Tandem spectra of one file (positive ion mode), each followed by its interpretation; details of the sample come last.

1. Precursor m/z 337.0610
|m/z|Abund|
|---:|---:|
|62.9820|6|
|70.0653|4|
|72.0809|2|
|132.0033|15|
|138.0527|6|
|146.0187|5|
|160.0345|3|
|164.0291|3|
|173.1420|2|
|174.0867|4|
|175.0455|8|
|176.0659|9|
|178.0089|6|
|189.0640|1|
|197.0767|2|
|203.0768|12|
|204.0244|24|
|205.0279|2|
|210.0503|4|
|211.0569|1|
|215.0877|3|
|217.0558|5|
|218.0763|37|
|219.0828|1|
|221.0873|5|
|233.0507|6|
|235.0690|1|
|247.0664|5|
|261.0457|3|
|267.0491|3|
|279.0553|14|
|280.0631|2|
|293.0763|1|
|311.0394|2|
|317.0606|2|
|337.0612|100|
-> Low-mass fragments fit 72.0809 C4H10N+, 70.0653 C4H8N+. Formula: undetermined. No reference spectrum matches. RT 0.4 min.

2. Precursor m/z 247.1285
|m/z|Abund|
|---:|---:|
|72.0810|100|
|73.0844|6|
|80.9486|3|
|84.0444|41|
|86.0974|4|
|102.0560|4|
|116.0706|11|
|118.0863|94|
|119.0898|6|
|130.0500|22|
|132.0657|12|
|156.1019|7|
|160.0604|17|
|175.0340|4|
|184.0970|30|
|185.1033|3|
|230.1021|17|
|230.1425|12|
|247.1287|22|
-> Tentatively gamma-glutamylvaline, CC(C)C(NC(=O)CCC(N)C(=O)O)C(=O)O (C10H18N2O5, [M+H]+). Likely class: Carboxylic acids and derivatives. (p = 0.69). RT 0.4 min.
Chance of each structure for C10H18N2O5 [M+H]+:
- gamma-glutamylvaline, CC(C)C(NC(=O)CCC(N)C(=O)O)C(=O)O, p=69%
- 2-amino-5-[[(1S)-1-carboxybutyl]amino]-5-oxopentanoic acid, CCCC(NC(=O)CCC(N)C(=O)O)C(=O)O, p=4%
- none of these, p=27%
Peak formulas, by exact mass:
- 247.1287 = precursor
- 230.1021 = C10H16NO5+ loss of NH3
- 184.0970 = C9H14NO3+ loss of CH5NO2
- 175.0340 = C5H7N2O5+ loss of C5H12
- 160.0604 = C6H10NO4+ loss of C4H9NO
- 156.1019 = C8H14NO2+ loss of C2H5NO3
- 132.0657 = C5H10NO3+ loss of C5H9NO2
- 130.0500 = C5H8NO3+ loss of C5H11NO2
- 118.0863 = C5H12NO2+ loss of C5H7NO3
- 116.0706 = C5H10NO2+ loss of C5H9NO3
- 86.0974 = C5H12N+ loss of C5H7NO5
- 84.0444 = C4H6NO+ loss of C6H13NO4
- 72.0810 = C4H10N+ loss of C6H9NO5

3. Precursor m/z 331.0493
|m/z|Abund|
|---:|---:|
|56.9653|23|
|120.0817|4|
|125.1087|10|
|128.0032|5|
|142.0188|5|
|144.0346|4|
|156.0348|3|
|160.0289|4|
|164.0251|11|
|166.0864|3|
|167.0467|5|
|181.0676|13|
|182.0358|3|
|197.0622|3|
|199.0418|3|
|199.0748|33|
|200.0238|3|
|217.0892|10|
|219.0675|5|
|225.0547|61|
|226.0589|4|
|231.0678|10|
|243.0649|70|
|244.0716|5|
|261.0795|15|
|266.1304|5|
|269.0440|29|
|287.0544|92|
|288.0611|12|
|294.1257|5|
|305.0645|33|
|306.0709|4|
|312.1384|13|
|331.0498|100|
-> Likely calcium adduct ion: CaC15H15O6+. (p = 0.77). RT 0.5 min.

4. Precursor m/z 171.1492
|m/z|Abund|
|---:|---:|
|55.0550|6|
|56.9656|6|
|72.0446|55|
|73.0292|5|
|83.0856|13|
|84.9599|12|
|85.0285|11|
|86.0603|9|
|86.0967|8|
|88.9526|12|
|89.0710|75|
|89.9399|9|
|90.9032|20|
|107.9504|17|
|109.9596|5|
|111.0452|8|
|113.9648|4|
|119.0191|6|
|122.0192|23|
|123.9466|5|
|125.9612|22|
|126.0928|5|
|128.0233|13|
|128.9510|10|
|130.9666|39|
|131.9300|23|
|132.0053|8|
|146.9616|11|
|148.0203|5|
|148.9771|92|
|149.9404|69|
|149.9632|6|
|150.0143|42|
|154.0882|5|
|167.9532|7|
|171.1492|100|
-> Ion formula probably C9H19N2O+. A better scan would help confirm this. Much of the strong signal is not assigned to this ion. RT 0.5 min.

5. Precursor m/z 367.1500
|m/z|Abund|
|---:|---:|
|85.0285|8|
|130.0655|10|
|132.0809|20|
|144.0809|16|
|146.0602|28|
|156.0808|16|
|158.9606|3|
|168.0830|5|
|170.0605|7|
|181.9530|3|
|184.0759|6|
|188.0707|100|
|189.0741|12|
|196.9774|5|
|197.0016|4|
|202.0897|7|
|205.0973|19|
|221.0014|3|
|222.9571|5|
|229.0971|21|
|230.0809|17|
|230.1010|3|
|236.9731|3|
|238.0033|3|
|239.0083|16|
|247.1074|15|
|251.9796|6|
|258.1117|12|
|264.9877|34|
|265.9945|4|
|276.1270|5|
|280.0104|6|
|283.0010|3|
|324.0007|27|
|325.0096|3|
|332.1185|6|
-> Tentatively Tryptophan 2-C-mannoside, NC(Cc1c(C2OC(CO)C(O)C(O)C2O)[nH]c2ccccc12)C(=O)O (C17H22N2O7, [M+H]+). (p = 0.54). RT 0.5 min.
Chance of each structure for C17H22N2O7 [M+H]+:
- Tryptophan 2-C-mannoside, NC(Cc1c(C2OC(CO)C(O)C(O)C2O)[nH]c2ccccc12)C(=O)O, p=54%
- 1-beta-D-Glucopyranosyl-L-tryptophan, NC(Cc1cn(C2OC(CO)C(O)C(O)C2O)c2ccccc12)C(=O)O, p=17%
- none of these, p=29%
Peak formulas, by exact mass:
- 258.1117 = C15H16NO3+ loss of C2H7NO4
- 247.1074 = C13H15N2O3+ loss of C4H8O4
- 230.0809 = C13H12NO3+ loss of C4H11NO4
- 229.0971 = C13H13N2O2+ loss of C4H10O5
- 205.0973 = C11H13N2O2+ loss of C6H10O5
- 188.0707 = C11H10NO2+ loss of C6H13NO5
- 184.0759 = C12H10NO+ loss of C5H13NO6
- 170.0605 = C11H8NO+ loss of C6H15NO6
- 156.0808 = C11H10N+
- 146.0602 = C9H8NO+
- 144.0809 = C10H10N+
- 132.0809 = C9H10N+
- 130.0655 = C9H8N+
- 85.0285 = C4H5O2+

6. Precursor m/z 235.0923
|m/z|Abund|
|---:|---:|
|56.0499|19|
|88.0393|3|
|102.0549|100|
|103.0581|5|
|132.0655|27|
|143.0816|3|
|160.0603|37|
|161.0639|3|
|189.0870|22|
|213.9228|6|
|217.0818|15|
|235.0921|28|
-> [M+H]+ of C8H14N2O6, probably Ethylenediaminetriacetic acid, O=C(O)CNCCN(CC(=O)O)CC(=O)O. Likely class: Carboxylic acids and derivatives. (p = 0.71). RT 0.5 min.
Chance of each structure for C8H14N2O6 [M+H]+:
- Ethylenediaminetriacetic acid, O=C(O)CNCCN(CC(=O)O)CC(=O)O, p=71%
- none of these, p=29%
Peak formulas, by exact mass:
- 235.0921 = precursor
- 217.0818 = C8H13N2O5+ loss of H2O
- 189.0870 = C7H13N2O4+ loss of CH2O2
- 160.0603 = C6H10NO4+ loss of C2H5NO2
- 132.0655 = C5H10NO3+ loss of C3H5NO3
- 102.0549 = C4H8NO2+ loss of C4H7NO4
- 56.0499 = C3H6N+ loss of C5H9NO6

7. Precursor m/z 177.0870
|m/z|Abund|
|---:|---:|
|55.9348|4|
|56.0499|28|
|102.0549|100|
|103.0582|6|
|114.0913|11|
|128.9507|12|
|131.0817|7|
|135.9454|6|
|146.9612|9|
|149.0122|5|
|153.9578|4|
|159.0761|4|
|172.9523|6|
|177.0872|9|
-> Tentatively Ethylenediaminediacetic acid, O=C(O)CNCCNCC(=O)O (C6H12N2O4, [M+H]+). Likely class: Carboxylic acids and derivatives. A better scan would help confirm this. (p = 0.57). RT 0.6 min.
Chance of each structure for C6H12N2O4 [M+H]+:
- Ethylenediaminediacetic acid, O=C(O)CNCCNCC(=O)O, p=57%
- 2-amino-4-(2-aminoacetyl)oxybutanoic acid, NCC(=O)OCCC(N)C(=O)O, p=5%
- none of these, p=38%
Peak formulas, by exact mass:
- 177.0872 = precursor
- 159.0761 = C6H11N2O3+ loss of H2O
- 131.0817 = C5H11N2O2+ loss of CH2O2
- 102.0549 = C4H8NO2+ loss of C2H5NO2
- 56.0499 = C3H6N+ loss of C3H7NO4

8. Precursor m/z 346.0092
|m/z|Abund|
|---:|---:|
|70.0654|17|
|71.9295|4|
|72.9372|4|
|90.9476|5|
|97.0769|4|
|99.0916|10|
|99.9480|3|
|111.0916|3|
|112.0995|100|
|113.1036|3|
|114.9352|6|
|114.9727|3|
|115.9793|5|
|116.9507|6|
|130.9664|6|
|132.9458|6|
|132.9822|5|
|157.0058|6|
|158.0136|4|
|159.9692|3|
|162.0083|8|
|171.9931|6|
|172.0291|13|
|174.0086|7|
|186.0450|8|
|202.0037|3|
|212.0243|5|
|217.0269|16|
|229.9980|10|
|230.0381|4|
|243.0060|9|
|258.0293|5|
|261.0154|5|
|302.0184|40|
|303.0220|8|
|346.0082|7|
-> Precursor loses CO2 to 302.0184. Low-mass fragments fit 99.0916 C5H11N2+, 70.0654 C4H8N+. Formula: undetermined. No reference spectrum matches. RT 0.6 min.

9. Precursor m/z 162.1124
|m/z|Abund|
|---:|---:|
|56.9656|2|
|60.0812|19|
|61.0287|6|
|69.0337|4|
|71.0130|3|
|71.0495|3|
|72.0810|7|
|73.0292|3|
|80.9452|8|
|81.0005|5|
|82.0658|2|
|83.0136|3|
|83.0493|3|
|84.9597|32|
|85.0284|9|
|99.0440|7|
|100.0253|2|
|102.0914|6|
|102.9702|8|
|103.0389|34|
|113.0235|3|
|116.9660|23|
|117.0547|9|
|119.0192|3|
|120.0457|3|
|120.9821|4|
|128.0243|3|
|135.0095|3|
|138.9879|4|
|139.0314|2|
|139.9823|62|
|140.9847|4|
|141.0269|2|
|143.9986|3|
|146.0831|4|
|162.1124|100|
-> Ion formula C7H16NO3+; adduct and structure open. RT 0.6 min.

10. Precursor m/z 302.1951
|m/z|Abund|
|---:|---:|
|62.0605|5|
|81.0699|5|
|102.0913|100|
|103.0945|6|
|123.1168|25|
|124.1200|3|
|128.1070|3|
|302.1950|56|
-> Tentatively CC1(C)CC(OC(=O)CCC(=O)O)CC(C)(C)N1CCO (C15H27NO5, [M+H]+). (p = 0.66). RT 0.6 min.
Chance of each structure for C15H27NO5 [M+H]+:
- CC1(C)CC(OC(=O)CCC(=O)O)CC(C)(C)N1CCO, p=66%
- CC1(C)CC(O)CC(C)(C)N1CCOC(=O)CCC(=O)O, p=5%
- CCON1C(C)(C)CC(OC(=O)CCC(=O)O)CC1(C)C, p=4%
- CC(O)N1C(C)(C)CC(OC(=O)CCC(=O)O)CC1(C)C, p=3%
- none of these, p=22%
Peak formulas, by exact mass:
- 302.1950 = precursor
- 123.1168 = C9H15+ loss of C6H13NO5
- 102.0913 = C5H12NO+
- 81.0699 = C6H9+
- 62.0605 = C2H8NO+

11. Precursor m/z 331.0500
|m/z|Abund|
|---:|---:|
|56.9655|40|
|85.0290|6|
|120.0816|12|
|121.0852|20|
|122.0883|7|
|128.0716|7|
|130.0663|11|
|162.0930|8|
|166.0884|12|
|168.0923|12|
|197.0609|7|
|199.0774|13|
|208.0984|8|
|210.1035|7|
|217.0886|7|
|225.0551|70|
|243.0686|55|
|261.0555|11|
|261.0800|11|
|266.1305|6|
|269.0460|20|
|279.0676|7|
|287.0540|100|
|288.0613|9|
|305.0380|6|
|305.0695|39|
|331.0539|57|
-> Likely calcium adduct ion: CaC15H15O6+. A better scan would help confirm this. (p = 0.64). RT 0.7 min.

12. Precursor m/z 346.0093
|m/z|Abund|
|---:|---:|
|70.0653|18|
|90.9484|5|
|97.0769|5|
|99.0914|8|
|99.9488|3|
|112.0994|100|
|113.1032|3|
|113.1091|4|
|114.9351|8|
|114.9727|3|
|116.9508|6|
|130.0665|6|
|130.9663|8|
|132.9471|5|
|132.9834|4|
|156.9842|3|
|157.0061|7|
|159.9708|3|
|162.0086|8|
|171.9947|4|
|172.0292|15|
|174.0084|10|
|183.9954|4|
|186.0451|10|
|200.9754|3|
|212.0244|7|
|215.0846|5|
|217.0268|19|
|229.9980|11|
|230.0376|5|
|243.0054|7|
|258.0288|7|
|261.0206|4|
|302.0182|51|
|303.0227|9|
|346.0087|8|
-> Precursor loses CO2 to 302.0182. Low-mass fragments fit 99.0914 C5H11N2+, 70.0653 C4H8N+. Formula: undetermined. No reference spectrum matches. RT 0.8 min.

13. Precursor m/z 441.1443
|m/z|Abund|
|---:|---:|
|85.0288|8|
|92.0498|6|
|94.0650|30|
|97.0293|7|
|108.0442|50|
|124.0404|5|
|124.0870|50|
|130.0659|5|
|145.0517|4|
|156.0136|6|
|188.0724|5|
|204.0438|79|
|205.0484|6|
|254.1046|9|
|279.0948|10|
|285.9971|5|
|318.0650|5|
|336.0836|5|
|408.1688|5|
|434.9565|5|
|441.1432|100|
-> [M+H]+ of C18H24N4O7S, probably Cc1cc(C)nc(NS(=O)(=O)c2ccc(NC3OC(CO)C(O)C(O)C3O)cc2)n1. Likely class: Benzene and substituted derivatives. (p = 0.71). RT 0.8 min.
Chance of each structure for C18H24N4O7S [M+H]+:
- Cc1cc(C)nc(NS(=O)(=O)c2ccc(NC3OC(CO)C(O)C(O)C3O)cc2)n1, p=71%
- none of these, p=29%
Peak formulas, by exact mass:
- 441.1432 = precursor
- 336.0836 = C14H14N3O7+ loss of C4H11NS
- 318.0650 = C12H16NO7S+ loss of C6H9N3
- 254.1046 = C9H20NO5S+ loss of C9H5N3O2
- 156.0136 = C2H6NO7+
- 145.0517 = C7H5N4+
- 130.0659 = C9H8N+
- 124.0870 = C6H10N3+
- 108.0442 = C6H6NO+
- 97.0293 = C5H5O2+
- 94.0650 = C6H8N+
- 92.0498 = C6H6N+
- 85.0288 = C4H5O2+

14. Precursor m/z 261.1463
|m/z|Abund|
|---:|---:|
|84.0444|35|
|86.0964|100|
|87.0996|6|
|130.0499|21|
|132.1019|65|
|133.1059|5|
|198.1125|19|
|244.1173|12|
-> [M+H]+ of C11H20N2O5; a weak lead is gamma-Glutamylleucine, CC(C)CC(NC(=O)CCC(N)C(=O)O)C(=O)O or something close to it. Likely class: Carboxylic acids and derivatives. (p = 0.57). RT 0.8 min.
Chance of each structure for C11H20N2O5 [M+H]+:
- gamma-Glutamylleucine, CC(C)CC(NC(=O)CCC(N)C(=O)O)C(=O)O, p=57%
- gamma-Glu-Ile, CCC(C)C(NC(=O)CCC(N)C(=O)O)C(=O)O, p=15%
- 2-[[(4S)-4-amino-4-carboxybutanoyl]amino]hexanoic acid, CCCCC(NC(=O)CCC(N)C(=O)O)C(=O)O, p=8%
- none of these, p=20%
Peak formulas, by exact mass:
- 244.1173 = C11H18NO5+ loss of NH3
- 198.1125 = C10H16NO3+ loss of CH5NO2
- 132.1019 = C6H14NO2+ loss of C5H7NO3
- 130.0499 = C5H8NO3+ loss of C6H13NO2
- 86.0964 = C5H12N+ loss of C6H9NO5
- 84.0444 = C4H6NO+ loss of C7H15NO4

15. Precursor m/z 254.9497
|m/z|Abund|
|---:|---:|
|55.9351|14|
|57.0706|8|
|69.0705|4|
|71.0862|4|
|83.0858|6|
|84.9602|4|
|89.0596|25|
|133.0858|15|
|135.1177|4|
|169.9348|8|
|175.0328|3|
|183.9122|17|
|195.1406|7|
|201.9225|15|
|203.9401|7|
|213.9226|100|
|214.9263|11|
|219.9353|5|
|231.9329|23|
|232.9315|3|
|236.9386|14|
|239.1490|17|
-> Reads as inorganic or metal-containing ion. (p = 0.80). RT 0.8 min.

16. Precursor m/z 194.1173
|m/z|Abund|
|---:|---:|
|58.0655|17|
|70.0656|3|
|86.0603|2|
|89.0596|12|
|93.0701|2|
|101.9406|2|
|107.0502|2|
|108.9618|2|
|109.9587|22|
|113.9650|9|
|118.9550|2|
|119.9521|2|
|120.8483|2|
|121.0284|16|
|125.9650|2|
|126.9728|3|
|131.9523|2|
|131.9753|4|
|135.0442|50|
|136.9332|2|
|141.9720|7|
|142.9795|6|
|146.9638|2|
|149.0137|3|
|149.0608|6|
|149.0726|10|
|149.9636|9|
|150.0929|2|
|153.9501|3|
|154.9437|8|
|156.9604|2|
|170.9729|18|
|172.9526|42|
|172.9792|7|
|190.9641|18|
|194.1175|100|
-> Ion formula probably C11H16NO2+. RT 0.8 min.

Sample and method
Organism: Homo sapiens
MS platform: Q Exactive
Preparation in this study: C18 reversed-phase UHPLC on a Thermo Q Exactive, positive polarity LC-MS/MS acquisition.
Material: blood plasma
Method: C18 RP-UHPLC, positive mode, Q Exactive
Project: ONR HumanStudy
